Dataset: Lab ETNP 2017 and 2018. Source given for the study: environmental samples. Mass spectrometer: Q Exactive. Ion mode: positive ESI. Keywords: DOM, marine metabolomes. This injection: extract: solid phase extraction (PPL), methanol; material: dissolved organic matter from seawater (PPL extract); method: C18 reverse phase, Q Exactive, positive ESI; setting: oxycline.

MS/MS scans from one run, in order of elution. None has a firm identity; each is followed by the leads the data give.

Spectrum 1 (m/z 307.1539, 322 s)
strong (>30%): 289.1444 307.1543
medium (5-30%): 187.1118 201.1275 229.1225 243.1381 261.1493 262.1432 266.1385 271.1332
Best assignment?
Ion C17H23O5+, likely [M+H]+ of C17H22O5; structure open. Confidence 0.77.
Fragment ions: 307.1543 precursor; 289.1444 C17H21O4+ loss of H2O; 271.1332 C17H19O3+ loss of 2 H2O; 261.1493 C16H21O3+ loss of CH2O2; 243.1381 C16H19O2+ loss of CH2O2 + H2O; 229.1225 C15H17O2+ loss of C2H6O3; 201.1275 C14H17O+; 187.1118 C13H15O+
Ranked candidates for C17H22O5 [M+H]+: Tenulin, CC1CC2OC(=O)C3(C)C2C(OC3(C)O)C2(C)C(=O)C=CC12 (0.34); CC1CCC23C4C(=O)OC2(C1)OC1OC(=O)C4C1(C)C3(C)C (0.05); CC1CCC2C(=C3CC3)C(=O)OC3OC4(C)CCC1C32OO4 (0.05); other (0.56)

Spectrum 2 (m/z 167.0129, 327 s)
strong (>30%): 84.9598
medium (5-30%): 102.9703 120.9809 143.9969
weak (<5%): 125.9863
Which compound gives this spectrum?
Likely inorganic or metal-containing ion. Confidence 0.80.

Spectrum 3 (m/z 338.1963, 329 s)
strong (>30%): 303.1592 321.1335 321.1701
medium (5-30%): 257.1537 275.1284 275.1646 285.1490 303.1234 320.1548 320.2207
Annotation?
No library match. No formula scored well. Precursor loses NH3 to 321.1701, H2O + NH3 to 303.1592.

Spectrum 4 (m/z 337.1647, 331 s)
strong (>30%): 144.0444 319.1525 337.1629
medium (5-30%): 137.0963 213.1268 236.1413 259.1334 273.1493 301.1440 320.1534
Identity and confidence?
Ion C18H25O6+, likely [M+H]+ of C18H24O6; structure open. Confidence 0.77.
Fragment ions: 337.1629 precursor; 301.1440 C18H21O4+ loss of 2 H2O; 273.1493 C17H21O3+ loss of CH2O2 + H2O; 259.1334 C16H19O3+ loss of C2H6O3; 236.1413 C14H20O3+•; 213.1268 C15H17O+; 137.0963 C9H13O+

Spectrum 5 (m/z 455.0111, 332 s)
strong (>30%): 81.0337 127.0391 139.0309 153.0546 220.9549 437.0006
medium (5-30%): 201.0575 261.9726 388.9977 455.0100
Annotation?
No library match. No formula scored well. Precursor loses H2O to 437.0006. By mass alone: 153.0546 C8H9O3+, 127.0391 C6H7O3+, 81.0337 C5H5O+.

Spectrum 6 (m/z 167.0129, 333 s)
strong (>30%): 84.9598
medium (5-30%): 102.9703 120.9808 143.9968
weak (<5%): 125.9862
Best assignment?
Likely inorganic or metal-containing ion. Confidence 0.80.

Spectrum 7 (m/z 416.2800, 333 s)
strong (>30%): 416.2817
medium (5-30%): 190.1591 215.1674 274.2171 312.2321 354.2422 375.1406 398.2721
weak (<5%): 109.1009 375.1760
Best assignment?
Ion C25H38NO4+, likely [M+H]+ of C25H37NO4; structure open. Confidence 0.79.
Fragment ions: 416.2817 precursor; 354.2422 C23H32NO2+ loss of C2H6O2; 312.2321 C21H30NO+; 274.2171 C18H28NO+; 215.1674 C15H21N+•; 190.1591 C13H20N+; 109.1009 C8H13+
Ranked candidates for C25H37NO4 [M+H]+: Salmeterol, OCc1cc(C(O)CNCCCCCCOCCCCc2ccccc2)ccc1O (0.34); other (0.66)

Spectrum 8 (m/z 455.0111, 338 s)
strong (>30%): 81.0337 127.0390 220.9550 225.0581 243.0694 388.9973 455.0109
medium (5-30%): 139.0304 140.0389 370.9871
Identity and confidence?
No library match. No formula scored well. By mass alone: 127.0390 C6H7O3+, 81.0337 C5H5O+.

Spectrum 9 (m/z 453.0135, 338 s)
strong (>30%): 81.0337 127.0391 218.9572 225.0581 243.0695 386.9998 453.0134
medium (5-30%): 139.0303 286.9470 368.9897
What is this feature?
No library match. No formula scored well. By mass alone: 127.0391 C6H7O3+, 81.0337 C5H5O+.

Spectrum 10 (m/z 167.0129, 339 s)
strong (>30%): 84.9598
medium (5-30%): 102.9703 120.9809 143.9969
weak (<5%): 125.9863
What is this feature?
Likely inorganic or metal-containing ion. Confidence 0.80.

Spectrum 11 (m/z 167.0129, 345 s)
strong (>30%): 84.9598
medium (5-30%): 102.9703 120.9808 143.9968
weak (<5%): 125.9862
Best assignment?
Likely inorganic or metal-containing ion. Confidence 0.80.

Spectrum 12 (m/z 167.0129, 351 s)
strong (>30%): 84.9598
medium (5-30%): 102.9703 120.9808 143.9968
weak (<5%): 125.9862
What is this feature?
Likely inorganic or metal-containing ion. Confidence 0.80.

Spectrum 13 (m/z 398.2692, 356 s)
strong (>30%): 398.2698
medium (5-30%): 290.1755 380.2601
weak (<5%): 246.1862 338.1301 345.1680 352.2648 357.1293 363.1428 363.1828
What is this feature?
Ion formula probably C25H36NO3+.

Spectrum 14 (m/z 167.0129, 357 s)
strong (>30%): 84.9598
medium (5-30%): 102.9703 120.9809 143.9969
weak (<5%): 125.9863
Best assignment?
Likely inorganic or metal-containing ion. Confidence 0.80.

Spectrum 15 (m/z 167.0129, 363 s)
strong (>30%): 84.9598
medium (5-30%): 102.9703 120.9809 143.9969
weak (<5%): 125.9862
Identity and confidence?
Likely inorganic or metal-containing ion. Confidence 0.80.
